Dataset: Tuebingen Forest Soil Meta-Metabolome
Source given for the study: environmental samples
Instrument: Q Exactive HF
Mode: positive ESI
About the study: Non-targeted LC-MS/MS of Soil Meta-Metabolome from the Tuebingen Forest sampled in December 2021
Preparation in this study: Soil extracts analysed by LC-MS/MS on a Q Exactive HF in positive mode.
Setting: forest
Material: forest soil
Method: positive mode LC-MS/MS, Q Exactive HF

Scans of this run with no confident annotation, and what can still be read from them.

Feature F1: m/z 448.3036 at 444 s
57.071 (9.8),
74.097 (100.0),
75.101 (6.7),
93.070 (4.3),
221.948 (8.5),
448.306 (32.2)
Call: Best ion formula, uncertain: C24H43NNaO5+. This ion alone may not settle the call. (p = 0.85)

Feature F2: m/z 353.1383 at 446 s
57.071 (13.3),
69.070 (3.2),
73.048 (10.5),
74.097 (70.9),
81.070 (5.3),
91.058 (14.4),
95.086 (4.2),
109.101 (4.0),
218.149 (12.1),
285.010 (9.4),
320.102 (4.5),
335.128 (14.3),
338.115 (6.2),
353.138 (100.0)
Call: Precursor loses H2O to 335.128. Fragments with one fitting formula: 81.070 C6H9+, 74.097 C4H12N+, 57.071 C4H9+. Tentative formulas, best first: C13H25N2O7S+, score 0.31. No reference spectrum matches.

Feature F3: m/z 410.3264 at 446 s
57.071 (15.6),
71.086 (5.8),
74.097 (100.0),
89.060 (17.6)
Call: Assigned ions: 74.097 C4H12N+, 71.086 C5H11+, 57.071 C4H9+. Best ion formula, uncertain: C24H44NO4+. (p = 0.79)

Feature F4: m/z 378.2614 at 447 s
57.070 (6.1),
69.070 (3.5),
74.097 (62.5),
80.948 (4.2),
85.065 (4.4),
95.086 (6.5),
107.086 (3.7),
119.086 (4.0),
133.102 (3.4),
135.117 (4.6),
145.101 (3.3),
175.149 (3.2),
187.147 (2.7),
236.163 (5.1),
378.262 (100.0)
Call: Best ion formula, uncertain: C20H37NNaO4+. This ion alone may not settle the call. (p = 0.77)

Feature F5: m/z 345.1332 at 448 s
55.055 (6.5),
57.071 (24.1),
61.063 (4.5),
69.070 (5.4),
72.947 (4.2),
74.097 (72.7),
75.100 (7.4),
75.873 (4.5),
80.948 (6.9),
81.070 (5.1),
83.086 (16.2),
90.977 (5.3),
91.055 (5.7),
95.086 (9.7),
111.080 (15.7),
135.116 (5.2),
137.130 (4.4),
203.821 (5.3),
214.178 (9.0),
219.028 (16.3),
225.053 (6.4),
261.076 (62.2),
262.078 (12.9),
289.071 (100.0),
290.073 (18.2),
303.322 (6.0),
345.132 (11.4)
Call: Precursor loses C4H8 to 289.071. Best ion formula, uncertain: C19H21O6+. (p = 0.71)

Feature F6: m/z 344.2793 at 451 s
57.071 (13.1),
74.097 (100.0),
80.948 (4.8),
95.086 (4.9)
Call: Best ion formula, uncertain: C19H38NO4+. A better scan would help confirm this. (p = 0.76)

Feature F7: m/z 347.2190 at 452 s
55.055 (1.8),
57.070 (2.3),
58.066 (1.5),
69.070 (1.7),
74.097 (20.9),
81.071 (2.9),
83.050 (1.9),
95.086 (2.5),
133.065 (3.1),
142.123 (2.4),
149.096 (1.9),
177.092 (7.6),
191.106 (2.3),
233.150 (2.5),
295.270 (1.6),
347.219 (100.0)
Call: Composition C19H32NaO4+; not identified further. This ion alone may not settle the call.

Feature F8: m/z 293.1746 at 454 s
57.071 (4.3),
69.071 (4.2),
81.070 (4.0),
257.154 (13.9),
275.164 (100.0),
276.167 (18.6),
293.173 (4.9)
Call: Precursor loses 2 H2O to 257.154. Peaks explained: 257.154 C17H21O2+, 69.071 C5H9+, 57.071 C4H9+. C17H25O4+; most likely C17H24O4 as [M+H]+. No structure assigned.

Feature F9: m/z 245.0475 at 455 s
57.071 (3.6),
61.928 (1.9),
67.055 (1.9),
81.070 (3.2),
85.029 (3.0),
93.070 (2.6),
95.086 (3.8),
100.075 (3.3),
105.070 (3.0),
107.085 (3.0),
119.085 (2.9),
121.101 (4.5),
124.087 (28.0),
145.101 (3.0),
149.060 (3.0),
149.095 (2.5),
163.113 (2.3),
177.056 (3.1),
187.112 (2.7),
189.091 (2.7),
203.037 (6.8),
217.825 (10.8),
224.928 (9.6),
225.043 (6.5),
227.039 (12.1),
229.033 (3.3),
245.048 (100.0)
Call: Precursor loses H2O to 227.039, C2H2O to 203.037. Composition C13H10ClN2O+; not identified further. A better scan would help confirm this.

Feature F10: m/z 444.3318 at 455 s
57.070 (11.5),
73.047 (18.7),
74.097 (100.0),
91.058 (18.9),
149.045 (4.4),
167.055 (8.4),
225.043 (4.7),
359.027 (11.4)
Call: Best ion formula, uncertain: C24H46NO6+. This ion alone may not settle the call. (p = 0.86)

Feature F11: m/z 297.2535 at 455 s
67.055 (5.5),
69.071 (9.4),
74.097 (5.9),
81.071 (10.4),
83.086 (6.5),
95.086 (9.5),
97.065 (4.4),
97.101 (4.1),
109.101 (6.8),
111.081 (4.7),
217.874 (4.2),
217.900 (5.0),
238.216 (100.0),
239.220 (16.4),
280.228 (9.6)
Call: Fragment formulas: 280.228 C17H30NO2+, 238.216 C15H28NO+, 81.071 C6H9+. Best ion formula, uncertain: C17H33N2O2+. (p = 0.84)

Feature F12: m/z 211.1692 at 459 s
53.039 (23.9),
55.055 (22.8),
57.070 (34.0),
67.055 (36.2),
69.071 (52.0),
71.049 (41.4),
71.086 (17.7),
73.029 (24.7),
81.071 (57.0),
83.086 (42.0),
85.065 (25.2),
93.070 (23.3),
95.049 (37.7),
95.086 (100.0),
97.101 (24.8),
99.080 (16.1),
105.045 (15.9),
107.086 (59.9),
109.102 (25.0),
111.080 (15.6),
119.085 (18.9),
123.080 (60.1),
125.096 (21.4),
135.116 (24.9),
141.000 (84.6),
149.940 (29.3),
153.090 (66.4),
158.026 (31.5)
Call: Fragments with one fitting formula: 123.080 C8H11O+, 107.086 C8H11+, 95.086 C7H11+. Formula: undetermined. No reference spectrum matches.

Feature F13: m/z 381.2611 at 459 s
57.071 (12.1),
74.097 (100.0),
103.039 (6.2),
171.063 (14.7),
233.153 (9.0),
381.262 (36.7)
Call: Best ion formula, uncertain: C20H38NaO5+. This ion alone may not settle the call. Some main peaks are unassigned, so the spectrum may be mixed.

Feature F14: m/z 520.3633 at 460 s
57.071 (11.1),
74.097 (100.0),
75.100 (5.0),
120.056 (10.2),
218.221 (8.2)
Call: Best ion formula, uncertain: C30H50NO6+. This ion alone may not settle the call. (p = 0.74)

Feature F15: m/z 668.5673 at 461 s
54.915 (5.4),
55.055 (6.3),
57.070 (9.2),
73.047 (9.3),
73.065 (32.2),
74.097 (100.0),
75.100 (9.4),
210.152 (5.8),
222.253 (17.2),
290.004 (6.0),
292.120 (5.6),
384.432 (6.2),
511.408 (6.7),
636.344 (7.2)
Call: Fragments with one fitting formula: 74.097 C4H12N+, 73.065 C4H9O+, 57.070 C4H9+. Formula: undetermined. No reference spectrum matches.

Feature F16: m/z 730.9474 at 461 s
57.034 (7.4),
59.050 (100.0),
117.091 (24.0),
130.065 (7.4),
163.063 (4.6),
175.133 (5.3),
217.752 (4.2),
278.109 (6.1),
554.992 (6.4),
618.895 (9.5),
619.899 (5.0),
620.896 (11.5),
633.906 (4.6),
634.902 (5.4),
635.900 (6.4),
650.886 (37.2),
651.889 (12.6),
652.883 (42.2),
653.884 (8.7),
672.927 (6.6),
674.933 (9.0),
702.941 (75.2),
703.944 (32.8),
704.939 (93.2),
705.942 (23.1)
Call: Fragments with one fitting formula: 130.065 C9H8N+, 117.091 C6H13O2+, 59.050 C3H7O+. Formula: undetermined. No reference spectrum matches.

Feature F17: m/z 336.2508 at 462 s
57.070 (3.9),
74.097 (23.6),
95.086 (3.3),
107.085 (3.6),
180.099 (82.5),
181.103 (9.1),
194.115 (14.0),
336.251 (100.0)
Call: Best ion formula, uncertain: C18H35NNaO3+. This ion alone may not settle the call. (p = 0.84)

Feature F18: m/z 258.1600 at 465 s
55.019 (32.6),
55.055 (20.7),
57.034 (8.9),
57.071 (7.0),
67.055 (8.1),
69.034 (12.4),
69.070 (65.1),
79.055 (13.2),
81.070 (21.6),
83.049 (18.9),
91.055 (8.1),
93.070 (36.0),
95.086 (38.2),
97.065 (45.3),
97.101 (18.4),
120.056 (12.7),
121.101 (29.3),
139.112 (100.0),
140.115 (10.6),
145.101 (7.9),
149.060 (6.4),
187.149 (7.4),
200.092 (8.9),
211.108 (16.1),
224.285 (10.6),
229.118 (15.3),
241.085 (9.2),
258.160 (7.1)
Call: Fragment formulas: 139.112 C9H15O+, 97.065 C6H9O+, 95.086 C7H11+, 93.070 C7H9+, 69.070 C5H9+, 55.019 C3H3O+. Best ion formula, uncertain: C15H20N3O+. (p = 0.58)

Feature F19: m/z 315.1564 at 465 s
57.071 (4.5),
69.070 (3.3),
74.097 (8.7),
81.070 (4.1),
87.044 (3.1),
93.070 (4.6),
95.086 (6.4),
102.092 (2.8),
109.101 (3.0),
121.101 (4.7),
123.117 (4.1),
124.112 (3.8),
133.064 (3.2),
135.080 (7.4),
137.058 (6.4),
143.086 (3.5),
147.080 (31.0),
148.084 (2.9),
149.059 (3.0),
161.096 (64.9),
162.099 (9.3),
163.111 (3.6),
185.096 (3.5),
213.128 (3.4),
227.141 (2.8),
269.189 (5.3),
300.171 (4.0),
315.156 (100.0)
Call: Fragments: 161.096 C11H13O+, 147.080 C10H11O+. Best ion formula, uncertain: C17H24NaO4+. (p = 0.54)
